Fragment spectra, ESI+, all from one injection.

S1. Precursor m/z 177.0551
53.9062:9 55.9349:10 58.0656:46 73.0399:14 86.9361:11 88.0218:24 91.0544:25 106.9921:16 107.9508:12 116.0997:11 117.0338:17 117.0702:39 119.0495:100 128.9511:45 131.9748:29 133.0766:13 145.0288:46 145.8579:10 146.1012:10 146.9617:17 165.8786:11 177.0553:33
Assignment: C10H9O3+; most likely C10H8O3 as [M+H]+. No structure assigned. tR 2.5 min.

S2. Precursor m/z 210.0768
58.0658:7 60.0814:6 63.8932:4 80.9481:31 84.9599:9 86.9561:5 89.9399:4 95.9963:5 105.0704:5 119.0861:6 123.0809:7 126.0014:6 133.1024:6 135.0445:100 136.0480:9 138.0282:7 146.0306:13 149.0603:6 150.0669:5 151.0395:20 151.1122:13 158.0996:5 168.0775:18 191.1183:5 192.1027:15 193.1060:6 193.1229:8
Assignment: Ion formula probably C10H12NO4+. tR 2.9 min.
Fragment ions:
58.0658: C3H8N+ loss of C7H4O4
105.0704: C8H9+ loss of C2H3NO4
119.0861: C9H11+ loss of CHNO4
123.0809: C8H11O+ loss of C2HNO3
135.0445: C8H7O2+ loss of C2H5NO2
149.0603: C9H9O2+ loss of CH3NO2
151.0395: C8H7O3+ loss of C2H5NO

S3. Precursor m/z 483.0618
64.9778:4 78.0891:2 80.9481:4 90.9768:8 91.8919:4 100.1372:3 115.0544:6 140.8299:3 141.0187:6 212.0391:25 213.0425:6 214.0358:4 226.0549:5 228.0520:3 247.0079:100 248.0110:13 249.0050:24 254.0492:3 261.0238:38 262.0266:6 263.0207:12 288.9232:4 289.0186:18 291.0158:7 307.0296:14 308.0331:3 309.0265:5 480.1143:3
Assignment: Ion formula probably C22H21Cl2O8+. This ion alone may not settle the call. tR 4.2 min.
Fragment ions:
115.0544: C9H7+
141.0187: C6H5O4+
212.0391: C14H9Cl+•
247.0079: C14H9Cl2+
261.0238: C15H11Cl2+
289.0186: C16H11Cl2O+ loss of C6H10O7
307.0296: C16H13Cl2O2+ loss of C6H8O6

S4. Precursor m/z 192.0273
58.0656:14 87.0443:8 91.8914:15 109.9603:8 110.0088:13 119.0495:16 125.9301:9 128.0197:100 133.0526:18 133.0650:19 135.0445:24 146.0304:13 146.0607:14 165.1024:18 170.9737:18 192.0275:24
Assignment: The ion is C7H7NNaO4+. This ion alone may not settle the call. tR 0.6 min.

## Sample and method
Organism: Homo sapiens
MS platform: Q Exactive
Material: serum
Data set: U19 T1000 Serum Untargeted Metabolomics
